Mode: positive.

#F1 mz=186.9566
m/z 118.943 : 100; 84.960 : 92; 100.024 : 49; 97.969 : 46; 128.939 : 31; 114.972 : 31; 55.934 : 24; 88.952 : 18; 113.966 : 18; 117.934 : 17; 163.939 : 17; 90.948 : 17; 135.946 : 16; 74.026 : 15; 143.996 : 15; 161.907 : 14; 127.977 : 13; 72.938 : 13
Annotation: No formula scored well. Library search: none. Observed at 301 s.

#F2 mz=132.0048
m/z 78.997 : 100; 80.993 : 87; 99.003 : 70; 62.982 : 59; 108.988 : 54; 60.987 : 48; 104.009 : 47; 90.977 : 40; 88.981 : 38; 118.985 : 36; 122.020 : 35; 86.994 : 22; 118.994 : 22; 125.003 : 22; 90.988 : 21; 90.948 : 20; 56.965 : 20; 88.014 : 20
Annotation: No formula scored well. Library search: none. Observed at 304 s.

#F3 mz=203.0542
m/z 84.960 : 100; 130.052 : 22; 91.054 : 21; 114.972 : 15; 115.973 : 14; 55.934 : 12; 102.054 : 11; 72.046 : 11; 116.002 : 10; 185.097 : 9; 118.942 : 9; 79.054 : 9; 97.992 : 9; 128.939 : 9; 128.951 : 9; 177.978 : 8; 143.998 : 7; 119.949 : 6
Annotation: By mass alone: 91.054 C7H7+, 79.054 C6H7+, 72.046 C3H6NO+. No formula scored well. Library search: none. Observed at 309 s.

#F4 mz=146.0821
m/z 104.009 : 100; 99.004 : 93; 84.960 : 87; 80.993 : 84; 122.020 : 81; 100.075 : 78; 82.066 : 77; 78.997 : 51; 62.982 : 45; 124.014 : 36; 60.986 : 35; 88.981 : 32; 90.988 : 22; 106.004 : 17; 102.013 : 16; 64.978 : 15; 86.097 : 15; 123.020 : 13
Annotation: Ion formula probably C6H12NO3+. Much of the strong signal is not assigned to this ion. Observed at 312 s.

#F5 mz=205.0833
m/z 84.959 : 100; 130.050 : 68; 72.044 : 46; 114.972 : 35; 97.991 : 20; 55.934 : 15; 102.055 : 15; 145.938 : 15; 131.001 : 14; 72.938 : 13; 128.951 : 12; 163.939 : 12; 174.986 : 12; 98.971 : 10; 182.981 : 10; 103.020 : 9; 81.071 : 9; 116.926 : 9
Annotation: Ion formula probably C7H13N2O5+. The call may need more than this one scan. Much of the strong signal is not assigned to this ion. Observed at 315 s.

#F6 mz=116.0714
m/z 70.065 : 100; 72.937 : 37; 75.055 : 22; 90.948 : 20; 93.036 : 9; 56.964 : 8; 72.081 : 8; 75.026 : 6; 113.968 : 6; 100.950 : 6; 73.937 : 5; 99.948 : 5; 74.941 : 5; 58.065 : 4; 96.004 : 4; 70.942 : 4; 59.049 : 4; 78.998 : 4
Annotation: By mass alone: 72.081 C4H10N+, 70.065 C4H8N+. No formula scored well. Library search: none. Observed at 316 s.

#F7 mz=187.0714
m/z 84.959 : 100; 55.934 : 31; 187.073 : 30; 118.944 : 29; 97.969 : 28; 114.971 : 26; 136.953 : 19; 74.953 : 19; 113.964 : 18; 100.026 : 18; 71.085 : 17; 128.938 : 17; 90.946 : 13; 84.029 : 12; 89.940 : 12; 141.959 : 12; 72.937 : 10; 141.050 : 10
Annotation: No formula scored well. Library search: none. Observed at 316 s.

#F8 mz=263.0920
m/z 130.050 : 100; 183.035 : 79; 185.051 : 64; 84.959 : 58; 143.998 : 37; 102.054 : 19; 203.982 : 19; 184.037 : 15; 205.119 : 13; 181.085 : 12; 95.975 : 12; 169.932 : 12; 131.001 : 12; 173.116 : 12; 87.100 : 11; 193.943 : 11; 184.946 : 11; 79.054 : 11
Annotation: By mass alone: 130.050 C5H8NO3+, 79.054 C6H7+. No formula scored well. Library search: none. Observed at 319 s.

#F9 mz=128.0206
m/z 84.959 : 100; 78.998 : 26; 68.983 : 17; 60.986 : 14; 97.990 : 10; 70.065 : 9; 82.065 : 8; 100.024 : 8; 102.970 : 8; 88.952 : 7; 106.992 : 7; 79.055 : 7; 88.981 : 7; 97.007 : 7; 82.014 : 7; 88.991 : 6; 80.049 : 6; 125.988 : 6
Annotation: No formula scored well. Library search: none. Observed at 323 s.

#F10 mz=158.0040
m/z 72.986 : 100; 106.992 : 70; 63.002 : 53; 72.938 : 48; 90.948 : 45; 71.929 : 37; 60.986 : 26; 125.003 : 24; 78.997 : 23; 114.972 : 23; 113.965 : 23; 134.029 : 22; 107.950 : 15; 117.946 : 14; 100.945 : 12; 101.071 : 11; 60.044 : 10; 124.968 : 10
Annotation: Likely inorganic or metal-containing ion. Observed at 331 s.

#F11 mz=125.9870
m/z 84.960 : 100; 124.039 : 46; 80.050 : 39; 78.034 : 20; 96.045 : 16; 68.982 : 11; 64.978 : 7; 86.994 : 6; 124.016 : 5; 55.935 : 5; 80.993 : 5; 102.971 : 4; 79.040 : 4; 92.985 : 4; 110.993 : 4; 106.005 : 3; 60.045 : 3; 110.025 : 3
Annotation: No formula scored well. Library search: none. Observed at 331 s.

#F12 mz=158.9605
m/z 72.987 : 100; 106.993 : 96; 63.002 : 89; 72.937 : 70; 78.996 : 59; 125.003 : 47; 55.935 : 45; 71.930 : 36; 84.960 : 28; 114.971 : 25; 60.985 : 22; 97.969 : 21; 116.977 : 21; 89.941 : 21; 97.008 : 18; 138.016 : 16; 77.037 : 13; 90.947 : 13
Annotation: Likely inorganic or metal-containing ion. Observed at 336 s.

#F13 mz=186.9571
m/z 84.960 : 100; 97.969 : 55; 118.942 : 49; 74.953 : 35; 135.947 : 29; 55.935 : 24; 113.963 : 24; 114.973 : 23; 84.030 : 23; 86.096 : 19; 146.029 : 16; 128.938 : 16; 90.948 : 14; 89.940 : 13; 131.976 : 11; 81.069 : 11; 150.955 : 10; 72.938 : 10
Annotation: No formula scored well. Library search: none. Observed at 340 s.

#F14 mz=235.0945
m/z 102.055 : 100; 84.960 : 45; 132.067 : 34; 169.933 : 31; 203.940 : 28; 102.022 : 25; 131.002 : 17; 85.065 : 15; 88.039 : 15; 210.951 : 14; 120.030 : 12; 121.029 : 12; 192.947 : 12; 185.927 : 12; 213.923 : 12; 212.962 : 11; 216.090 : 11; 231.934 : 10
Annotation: By mass alone: 132.067 C5H10NO3+, 102.055 C4H8NO2+, 88.039 C3H6NO2+. No formula scored well. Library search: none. Observed at 343 s.

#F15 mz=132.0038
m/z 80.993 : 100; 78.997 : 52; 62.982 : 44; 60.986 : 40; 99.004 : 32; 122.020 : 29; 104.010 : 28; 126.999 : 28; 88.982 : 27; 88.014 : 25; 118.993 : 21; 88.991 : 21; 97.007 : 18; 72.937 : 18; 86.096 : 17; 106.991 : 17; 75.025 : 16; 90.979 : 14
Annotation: Likely metal adduct ion. Observed at 348 s.

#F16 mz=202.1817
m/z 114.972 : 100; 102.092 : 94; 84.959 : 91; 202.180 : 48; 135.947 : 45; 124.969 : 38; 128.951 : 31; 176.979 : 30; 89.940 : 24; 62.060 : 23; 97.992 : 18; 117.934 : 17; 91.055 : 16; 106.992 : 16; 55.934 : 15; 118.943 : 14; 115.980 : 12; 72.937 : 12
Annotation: By mass alone: 102.092 C5H12NO+, 62.060 C2H8NO+. No formula scored well. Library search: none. Observed at 350 s.

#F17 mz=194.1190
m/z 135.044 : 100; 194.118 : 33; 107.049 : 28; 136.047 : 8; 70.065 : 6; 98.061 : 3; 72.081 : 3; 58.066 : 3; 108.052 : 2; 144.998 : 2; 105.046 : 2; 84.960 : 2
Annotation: Ion formula probably C11H16NO2+. Observed at 351 s.
Peak assignments: 194.118: precursor | 135.044: C8H7O2+ | 107.049: C7H7O+ | 70.065: C4H8N+

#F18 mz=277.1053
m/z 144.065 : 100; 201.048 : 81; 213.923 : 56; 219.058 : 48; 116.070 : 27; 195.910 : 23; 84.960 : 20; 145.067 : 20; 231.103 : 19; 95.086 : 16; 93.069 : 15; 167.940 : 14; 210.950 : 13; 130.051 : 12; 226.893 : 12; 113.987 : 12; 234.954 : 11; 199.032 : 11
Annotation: By mass alone: 116.070 C5H10NO2+, 95.086 C7H11+. No formula scored well. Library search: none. Observed at 352 s.

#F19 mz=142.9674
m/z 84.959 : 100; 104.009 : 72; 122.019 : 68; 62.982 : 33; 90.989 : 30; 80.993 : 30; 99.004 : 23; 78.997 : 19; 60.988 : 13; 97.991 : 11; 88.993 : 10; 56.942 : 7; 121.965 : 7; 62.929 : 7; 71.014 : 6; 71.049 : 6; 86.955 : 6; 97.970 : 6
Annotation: No formula scored well. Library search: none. Observed at 355 s.

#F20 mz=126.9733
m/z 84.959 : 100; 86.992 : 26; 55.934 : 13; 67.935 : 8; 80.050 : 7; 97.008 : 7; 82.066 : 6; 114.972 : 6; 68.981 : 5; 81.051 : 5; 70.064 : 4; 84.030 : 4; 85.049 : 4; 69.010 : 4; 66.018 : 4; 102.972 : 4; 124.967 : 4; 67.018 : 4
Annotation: No formula scored well. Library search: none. Observed at 365 s.

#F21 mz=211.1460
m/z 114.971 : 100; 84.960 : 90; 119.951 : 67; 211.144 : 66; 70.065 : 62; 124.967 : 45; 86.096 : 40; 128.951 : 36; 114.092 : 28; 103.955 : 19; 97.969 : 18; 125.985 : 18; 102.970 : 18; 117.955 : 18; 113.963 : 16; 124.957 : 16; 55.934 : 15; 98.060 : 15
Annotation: No formula scored well. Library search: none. Observed at 368 s.

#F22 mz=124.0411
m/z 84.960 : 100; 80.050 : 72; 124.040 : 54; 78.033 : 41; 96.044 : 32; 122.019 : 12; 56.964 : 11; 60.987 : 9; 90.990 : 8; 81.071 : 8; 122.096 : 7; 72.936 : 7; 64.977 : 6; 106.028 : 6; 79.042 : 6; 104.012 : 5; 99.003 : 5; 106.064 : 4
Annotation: Ion C6H6NO2+, likely [M+H]+ of C6H5NO2; structure open. Observed at 370 s.
Peak assignments: 124.040: precursor | 106.028: C6H4NO+ | 96.044: C5H6NO+ | 80.050: C5H6N+ | 78.033: C5H4N+

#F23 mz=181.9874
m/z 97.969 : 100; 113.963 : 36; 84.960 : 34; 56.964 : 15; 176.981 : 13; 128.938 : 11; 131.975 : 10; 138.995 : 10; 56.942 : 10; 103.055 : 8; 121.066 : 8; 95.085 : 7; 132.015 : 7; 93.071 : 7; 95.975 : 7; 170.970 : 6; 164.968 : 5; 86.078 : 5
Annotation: No formula scored well. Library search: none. Observed at 379 s.

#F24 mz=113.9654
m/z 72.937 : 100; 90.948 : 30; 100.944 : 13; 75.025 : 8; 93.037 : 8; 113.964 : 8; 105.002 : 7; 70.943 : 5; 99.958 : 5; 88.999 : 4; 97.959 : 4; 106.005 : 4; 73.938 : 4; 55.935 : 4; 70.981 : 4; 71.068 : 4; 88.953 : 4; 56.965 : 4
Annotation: Reads as iron adduct ion (FeC2H4NO+). Observed at 385 s.

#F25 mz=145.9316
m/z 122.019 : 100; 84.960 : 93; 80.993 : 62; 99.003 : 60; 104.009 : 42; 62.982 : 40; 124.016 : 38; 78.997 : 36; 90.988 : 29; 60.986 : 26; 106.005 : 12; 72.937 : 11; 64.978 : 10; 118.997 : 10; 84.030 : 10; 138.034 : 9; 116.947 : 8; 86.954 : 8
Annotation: No formula scored well. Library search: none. Observed at 395 s.

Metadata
Mass spectrometer: maXis
Run details: run type: blank
Dataset: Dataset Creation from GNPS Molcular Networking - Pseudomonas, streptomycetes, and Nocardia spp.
